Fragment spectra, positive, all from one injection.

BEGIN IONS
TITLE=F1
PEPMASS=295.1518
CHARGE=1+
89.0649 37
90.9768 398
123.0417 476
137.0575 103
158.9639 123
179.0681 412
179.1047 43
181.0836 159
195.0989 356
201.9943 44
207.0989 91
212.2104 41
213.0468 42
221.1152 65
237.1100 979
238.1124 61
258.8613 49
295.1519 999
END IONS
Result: Ion formula probably C14H24NaO5+. tR 8.6 min.
Peak assignments: 295.1519 = precursor; 237.1100 = C11H18NaO4+; 221.1152 = C11H18NaO3+; 207.0989 = C10H16NaO3+; 195.0989 = C9H16NaO3+; 181.0836 = C8H14NaO3+; 179.1047 = C9H16NaO2+; 179.0681 = C8H12NaO3+; 137.0575 = C6H10NaO2+; 123.0417 = C5H8NaO2+

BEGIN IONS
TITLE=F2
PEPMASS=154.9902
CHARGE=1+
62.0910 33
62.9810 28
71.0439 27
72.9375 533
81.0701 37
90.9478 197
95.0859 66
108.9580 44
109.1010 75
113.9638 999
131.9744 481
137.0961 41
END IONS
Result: Likely inorganic or metal-containing ion. tR 8.7 min.

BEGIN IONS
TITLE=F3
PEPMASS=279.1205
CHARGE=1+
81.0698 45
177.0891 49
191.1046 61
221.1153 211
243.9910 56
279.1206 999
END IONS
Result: Ion formula probably C13H20NaO5+. A better scan would help confirm this. tR 8.7 min.
Peak assignments: 279.1206 = precursor; 221.1153 = C11H18NaO3+; 191.1046 = C10H16NaO2+; 177.0891 = C9H14NaO2+; 81.0698 = C6H9+

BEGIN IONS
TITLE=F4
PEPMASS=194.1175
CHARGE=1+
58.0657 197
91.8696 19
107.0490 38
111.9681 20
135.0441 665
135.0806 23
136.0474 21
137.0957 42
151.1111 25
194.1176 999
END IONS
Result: [M]+ of C11H16NO2; best candidate, uncertain: (4-carboxyphenyl)methyl-trimethylazanium, C[N+](C)(C)Cc1ccc(C(=O)O)cc1. tR 8.7 min.
Structure candidates for C11H16NO2 [M]+, most likely first: 0.58 (4-carboxyphenyl)methyl-trimethylazanium, C[N+](C)(C)Cc1ccc(C(=O)O)cc1; 0.06 (3-carboxyphenyl)methyl-trimethylazanium, C[N+](C)(C)Cc1cccc(C(=O)O)c1; 0.36 not listed
Peak assignments: 194.1176 = precursor; 137.0957 = C9H13O+; 135.0441 = C8H7O2+; 107.0490 = C7H7O+; 58.0657 = C3H8N+

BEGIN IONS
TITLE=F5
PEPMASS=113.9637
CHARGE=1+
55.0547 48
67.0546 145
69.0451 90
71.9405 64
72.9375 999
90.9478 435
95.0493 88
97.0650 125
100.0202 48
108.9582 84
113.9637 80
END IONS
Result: Likely iron adduct ion: FeC2H4NO+. tR 8.6 min.

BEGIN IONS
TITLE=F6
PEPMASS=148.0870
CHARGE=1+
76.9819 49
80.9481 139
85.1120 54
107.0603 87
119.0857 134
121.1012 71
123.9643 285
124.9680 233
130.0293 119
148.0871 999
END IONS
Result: Ion formula C8H10N3+; adduct and structure open. A better scan would help confirm this. tR 8.7 min.

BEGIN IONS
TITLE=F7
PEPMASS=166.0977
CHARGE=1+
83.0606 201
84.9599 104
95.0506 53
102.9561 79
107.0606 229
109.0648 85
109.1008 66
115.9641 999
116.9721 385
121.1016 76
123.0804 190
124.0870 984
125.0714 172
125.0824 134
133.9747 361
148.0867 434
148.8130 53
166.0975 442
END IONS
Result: Likely formula C8H11N3O ([M+H]+, ion C8H12N3O+). tR 8.6 min.

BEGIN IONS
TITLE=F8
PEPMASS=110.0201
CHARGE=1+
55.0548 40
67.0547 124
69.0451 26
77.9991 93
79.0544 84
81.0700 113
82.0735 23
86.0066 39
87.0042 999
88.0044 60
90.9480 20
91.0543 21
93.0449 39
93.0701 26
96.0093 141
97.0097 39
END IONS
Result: No annotation. tR 8.7 min.

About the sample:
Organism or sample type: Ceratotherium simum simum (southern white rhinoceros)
Instrument: Q Exactive
Run details: health: healthy; material: feces; sex: female; method: C18 reverse phase, positive ESI, Q Exactive; extract: methanol-water (1:1); setting: zoo; latitude and longitude as deposited: 32.88 N, 117.23 W
Title: SD Zoo - Rhino fecal samples 2019
Tags: Rhino, fecal
